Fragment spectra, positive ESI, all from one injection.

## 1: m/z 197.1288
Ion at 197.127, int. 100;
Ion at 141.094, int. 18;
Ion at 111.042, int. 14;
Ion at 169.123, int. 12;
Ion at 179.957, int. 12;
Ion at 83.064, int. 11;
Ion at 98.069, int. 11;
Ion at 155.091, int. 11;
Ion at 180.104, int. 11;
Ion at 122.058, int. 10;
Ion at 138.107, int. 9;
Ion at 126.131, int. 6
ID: Ion formula probably C10H17N2O2+. Elutes at 9.0 min.

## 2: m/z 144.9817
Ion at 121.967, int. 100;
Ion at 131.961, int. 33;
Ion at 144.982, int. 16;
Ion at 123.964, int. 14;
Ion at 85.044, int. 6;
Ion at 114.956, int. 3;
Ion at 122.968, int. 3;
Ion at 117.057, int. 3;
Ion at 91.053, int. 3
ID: Reads as inorganic or metal-containing ion. Estimated probability 0.80. Elutes at 9.0 min.

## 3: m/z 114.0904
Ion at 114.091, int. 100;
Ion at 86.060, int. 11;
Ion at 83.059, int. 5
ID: Likely formula C6H11NO ([M+H]+, ion C6H12NO+). This scan alone may not settle the call. Estimated probability 0.84. Elutes at 9.0 min.
Candidates for C6H11NO [M+H]+, with the chance of each: 1-Ethyl-2-pyrrolidinone, CCN1CCCC1=O, p=0.08 | 2-(azetidin-1-yl)prop-2-en-1-ol, C=C(CO)N1CCC1, p=0.05 | 1-(methylamino)penta-1,4-dien-3-ol, C=CC(O)C=CNC, p=0.04 | none of these, p=0.83
Annotated peaks: 114.091 C6H12NO+ precursor | 86.060 C4H8NO+ (C2H4 lost)

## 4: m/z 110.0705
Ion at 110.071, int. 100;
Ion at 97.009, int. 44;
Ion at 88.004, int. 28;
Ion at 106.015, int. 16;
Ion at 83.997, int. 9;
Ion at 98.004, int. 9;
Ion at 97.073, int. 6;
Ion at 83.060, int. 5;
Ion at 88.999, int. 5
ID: Likely formula C5H7N3 ([M+H]+, ion C5H8N3+). Elutes at 9.1 min.

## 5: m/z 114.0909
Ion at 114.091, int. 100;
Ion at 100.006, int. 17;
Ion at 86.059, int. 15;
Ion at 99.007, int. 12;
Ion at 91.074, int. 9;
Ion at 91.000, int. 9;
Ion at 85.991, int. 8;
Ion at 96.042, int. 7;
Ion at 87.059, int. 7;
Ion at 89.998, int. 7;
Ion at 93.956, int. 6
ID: Ion formula probably C6H12NO+. This scan alone may not settle the call. Elutes at 9.0 min.

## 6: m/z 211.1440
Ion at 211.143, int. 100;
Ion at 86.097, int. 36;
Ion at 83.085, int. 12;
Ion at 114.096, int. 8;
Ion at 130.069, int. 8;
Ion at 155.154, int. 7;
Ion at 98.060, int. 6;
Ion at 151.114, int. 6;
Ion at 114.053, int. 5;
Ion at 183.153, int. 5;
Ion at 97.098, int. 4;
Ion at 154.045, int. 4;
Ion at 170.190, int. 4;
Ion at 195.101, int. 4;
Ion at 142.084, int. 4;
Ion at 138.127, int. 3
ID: [M+H]+ of C11H18N2O2; a weak lead is Cyclo(proline-leucine), CC(C)CC1NC(=O)C2CCCN2C1=O or something close to it. Class: Carboxylic acids and derivatives. Estimated probability 0.61. Elutes at 9.0 min.
Candidates for C11H18N2O2 [M+H]+, with the chance of each: Cyclo(proline-leucine), CC(C)CC1NC(=O)C2CCCN2C1=O, p=0.44 | CCCCC1NC(=O)C2CCCN2C1=O, p=0.06 | none of these, p=0.50
Annotated peaks: 211.143 C11H19N2O2+ precursor | 155.154 C9H19N2+ (C2O2 lost) | 138.127 C9H16N+ (C2H3NO2 lost) | 98.060 C5H8NO+ | 86.097 C5H12N+ | 83.085 C6H11+

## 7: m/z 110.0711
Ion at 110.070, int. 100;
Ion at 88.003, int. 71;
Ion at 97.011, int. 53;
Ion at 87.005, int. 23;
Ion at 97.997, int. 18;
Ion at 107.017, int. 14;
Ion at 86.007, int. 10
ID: Ion formula probably C5H8N3+. Elutes at 9.0 min.

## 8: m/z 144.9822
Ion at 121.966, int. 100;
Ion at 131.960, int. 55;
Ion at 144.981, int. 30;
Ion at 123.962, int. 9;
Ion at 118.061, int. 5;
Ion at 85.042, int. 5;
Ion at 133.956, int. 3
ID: Reads as inorganic or metal-containing ion. Estimated probability 0.80. Elutes at 9.1 min.

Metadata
Instrument: maXis
Run type: blank
Method: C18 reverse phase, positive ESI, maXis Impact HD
Title: HMP cultures full set
Tags: bacteria, cultures, gut
Repository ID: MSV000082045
